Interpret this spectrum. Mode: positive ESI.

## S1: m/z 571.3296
73.026  160
80.052  157
87.041  127
89.057  716
102.064  340 "C3H8N3O+"
124.077  310 "C7H10NO+"
131.066  55
133.082  999
134.085  61
144.072  141 "C3H11N3NaO2+"
146.089  167
155.094  79
166.084  100
177.106  461
221.132  98
481.248  53 "C29H34N2NaO3+ (C3H10N2O lost)"
525.274  55 "C31H38N2NaO4+ (CH6N2 lost)"
569.299  55
Annotation: Tentative composition C32H44N4NaO4+. Another ion of the same compound would help confirm this. Retention 289 s.

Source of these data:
Organism or sample type: Homo sapiens
MS platform: maXis
Method: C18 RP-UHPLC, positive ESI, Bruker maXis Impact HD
Material: feces (swab extract)
Extract: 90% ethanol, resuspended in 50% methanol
Dataset: feeding study
